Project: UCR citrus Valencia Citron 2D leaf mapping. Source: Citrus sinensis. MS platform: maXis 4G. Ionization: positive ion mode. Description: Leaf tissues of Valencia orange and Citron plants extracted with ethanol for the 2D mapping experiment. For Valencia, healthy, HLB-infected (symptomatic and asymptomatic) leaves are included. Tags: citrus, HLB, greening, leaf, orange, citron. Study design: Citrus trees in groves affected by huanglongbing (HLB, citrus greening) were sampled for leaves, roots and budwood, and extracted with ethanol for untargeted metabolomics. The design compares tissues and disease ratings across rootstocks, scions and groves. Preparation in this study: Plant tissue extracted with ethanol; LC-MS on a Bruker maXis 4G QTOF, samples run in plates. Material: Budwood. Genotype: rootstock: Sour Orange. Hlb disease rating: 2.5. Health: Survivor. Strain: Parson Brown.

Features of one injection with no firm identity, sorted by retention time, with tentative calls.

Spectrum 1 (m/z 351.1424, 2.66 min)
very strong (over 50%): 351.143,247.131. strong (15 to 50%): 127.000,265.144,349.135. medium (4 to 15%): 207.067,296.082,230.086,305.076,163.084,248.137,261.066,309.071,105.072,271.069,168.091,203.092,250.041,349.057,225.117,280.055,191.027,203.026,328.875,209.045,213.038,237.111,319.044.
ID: Likely formula C16H24O7 ([M+Na]+, ion C16H24NaO7+). This scan alone may not settle the call. Confidence 0.90.
Peak assignments: 351.143 = C16H24NaO7+ (precursor); 265.144 = C15H21O4+ (loss of CH3NaO3); 209.045 = C10H9O5+; 203.092 = C9H15O5+; 127.000 = C3H4NaO4+

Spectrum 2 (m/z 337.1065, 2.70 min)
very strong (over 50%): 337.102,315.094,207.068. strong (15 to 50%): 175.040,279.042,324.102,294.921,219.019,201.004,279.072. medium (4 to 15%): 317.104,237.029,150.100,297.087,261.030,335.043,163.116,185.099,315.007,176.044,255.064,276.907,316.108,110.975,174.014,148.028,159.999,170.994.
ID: Ion formula probably C18H18NaO5+. This scan alone may not settle the call. Much of the strong signal is not assigned to this ion.

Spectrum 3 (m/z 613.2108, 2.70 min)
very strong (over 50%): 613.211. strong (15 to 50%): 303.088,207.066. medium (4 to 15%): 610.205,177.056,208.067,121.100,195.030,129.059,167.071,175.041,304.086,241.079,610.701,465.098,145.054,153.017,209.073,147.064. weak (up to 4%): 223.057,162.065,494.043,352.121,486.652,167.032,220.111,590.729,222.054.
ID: Likely formula C28H36O15 ([M+H]+, ion C28H37O15+). Class: Flavonoids. This scan alone may not settle the call. Confidence 0.86.
Peak assignments: 613.211 = C28H37O15+ (precursor); 303.088 = C16H15O6+; 207.066 = C11H11O4+; 195.030 = C9H7O5+; 167.071 = C9H11O3+; 167.032 = C8H7O4+; 153.017 = C7H5O4+; 147.064 = C6H11O4+; 121.100 = C9H13+

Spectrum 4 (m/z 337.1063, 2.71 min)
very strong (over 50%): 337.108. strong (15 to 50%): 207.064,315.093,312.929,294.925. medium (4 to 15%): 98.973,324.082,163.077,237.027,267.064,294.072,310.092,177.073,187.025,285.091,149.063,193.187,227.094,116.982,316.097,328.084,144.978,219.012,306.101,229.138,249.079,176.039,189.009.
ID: Ion formula probably C18H18NaO5+. This scan alone may not settle the call.

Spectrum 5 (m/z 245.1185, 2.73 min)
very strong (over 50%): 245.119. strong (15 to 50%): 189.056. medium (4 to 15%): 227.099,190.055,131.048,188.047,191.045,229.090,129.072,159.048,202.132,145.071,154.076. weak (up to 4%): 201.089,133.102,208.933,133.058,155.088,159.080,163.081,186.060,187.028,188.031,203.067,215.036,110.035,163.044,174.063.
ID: Composition C15H17O3+; not identified further. This scan alone may not settle the call.

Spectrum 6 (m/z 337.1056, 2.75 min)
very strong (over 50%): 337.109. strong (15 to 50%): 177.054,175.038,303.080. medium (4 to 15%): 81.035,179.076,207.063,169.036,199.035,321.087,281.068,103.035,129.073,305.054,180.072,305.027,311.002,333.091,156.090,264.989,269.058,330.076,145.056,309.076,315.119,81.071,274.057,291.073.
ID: Small ions: 81.071 C6H9+, 81.035 C5H5O+.

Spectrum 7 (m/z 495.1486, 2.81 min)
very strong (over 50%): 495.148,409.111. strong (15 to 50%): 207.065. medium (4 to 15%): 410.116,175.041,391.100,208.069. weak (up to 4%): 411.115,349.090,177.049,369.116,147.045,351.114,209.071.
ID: Likely COc1cc(C=CC(=O)OCC2OC(OC(C)(C)C(=O)O)C(O)C(O)C2O)cc(OC)c1O or a close isomer (C21H28O12, [M+Na]+). Confidence 0.72.
Possible structures for C21H28O12 [M+Na]+ (probability): COc1cc(C=CC(=O)OCC2OC(OC(C)(C)C(=O)O)C(O)C(O)C2O)cc(OC)c1O 0.72; not listed 0.28
Peak assignments: 495.148 = C21H28NaO12+ (precursor); 349.090 = C15H18NaO8+; 207.065 = C11H11O4+

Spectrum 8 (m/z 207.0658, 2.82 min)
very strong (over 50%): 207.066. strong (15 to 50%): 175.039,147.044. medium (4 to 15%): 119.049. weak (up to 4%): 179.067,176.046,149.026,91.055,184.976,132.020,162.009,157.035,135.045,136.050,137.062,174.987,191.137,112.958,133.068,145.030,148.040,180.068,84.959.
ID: Likely Sinapic acid, COc1cc(C=CC(=O)O)cc(OC)c1O (C11H12O5, [M+H-H2O]+). Confidence 0.81.
Possible structures for C11H12O5 [M+H-H2O]+ (probability): Sinapic acid, COc1cc(C=CC(=O)O)cc(OC)c1O 0.81; not listed 0.19
Peak assignments: 207.066 = C11H11O4+ (precursor); 175.039 = C10H7O3+ (loss of CH4O); 147.044 = C9H7O2+ coumaroyl acylium; 119.049 = C8H7O+ (loss of C3H4O3); 91.055 = C7H7+ benzyl/tropylium

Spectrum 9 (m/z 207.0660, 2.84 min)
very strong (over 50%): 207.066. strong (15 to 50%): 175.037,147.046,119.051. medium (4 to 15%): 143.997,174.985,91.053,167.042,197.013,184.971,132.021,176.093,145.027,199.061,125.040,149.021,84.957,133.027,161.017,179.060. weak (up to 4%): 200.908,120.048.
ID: Composition C11H11O4+; not identified further.

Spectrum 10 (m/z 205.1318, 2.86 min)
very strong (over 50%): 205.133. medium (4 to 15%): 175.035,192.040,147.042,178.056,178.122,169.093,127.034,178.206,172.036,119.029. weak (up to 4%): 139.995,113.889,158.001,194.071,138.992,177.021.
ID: Ion formula probably C10H18N2NaO+. This scan alone may not settle the call.

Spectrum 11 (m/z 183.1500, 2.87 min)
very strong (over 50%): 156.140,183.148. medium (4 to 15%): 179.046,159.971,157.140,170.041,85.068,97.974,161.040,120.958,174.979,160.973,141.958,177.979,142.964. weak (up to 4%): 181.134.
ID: Composition C10H19N2O+; not identified further. This scan alone may not settle the call.

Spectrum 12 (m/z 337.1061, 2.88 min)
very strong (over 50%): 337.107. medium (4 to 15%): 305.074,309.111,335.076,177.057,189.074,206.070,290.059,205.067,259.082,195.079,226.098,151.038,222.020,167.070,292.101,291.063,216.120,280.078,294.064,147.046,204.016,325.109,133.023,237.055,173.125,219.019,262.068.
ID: Ion formula probably C20H17O5+. This ion alone may not settle the call.

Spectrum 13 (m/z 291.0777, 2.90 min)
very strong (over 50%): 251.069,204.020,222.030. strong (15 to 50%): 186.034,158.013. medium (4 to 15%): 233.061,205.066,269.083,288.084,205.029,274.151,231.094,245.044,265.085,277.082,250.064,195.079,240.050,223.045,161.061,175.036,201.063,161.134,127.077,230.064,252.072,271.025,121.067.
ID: Candidate ion formulas, none certain: C17H11N2O3+ (score 0.11, explains 56%). Small ions: 127.077 C7H11O2+.

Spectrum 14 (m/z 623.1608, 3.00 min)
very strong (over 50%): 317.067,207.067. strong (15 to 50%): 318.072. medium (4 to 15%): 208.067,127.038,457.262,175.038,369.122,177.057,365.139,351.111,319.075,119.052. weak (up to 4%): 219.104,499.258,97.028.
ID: [M+H]+ of C28H30O16; a weak lead is COc1cc(-c2oc3cc(O)cc(O)c3c(=O)c2OC2OC(COC(=O)CC(C)(O)CC(=O)O)C(O)C(O)C2O)ccc1O or something close to it. Confidence 0.52.
Possible structures for C28H30O16 [M+H]+ (probability): COc1cc(-c2oc3cc(O)cc(O)c3c(=O)c2OC2OC(COC(=O)CC(C)(O)CC(=O)O)C(O)C(O)C2O)ccc1O 0.23; not listed 0.77
Peak assignments: 365.139 = C22H21O5+; 317.067 = C16H13O7+; 207.067 = C11H11O4+; 175.038 = C10H7O3+; 127.038 = C6H7O3+

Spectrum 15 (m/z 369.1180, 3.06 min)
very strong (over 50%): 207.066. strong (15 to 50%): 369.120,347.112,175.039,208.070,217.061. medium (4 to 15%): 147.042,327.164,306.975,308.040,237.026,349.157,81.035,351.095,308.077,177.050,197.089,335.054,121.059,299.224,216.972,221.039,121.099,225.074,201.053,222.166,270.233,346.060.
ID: Ion formula probably C17H21O9+. May be an in-source fragment. Confidence 0.84.
Peak assignments: 369.120 = C17H21O9+ (precursor); 225.074 = C11H13O5+; 207.066 = C11H11O4+; 201.053 = C12H9O3+; 175.039 = C10H7O3+; 81.035 = C5H5O+
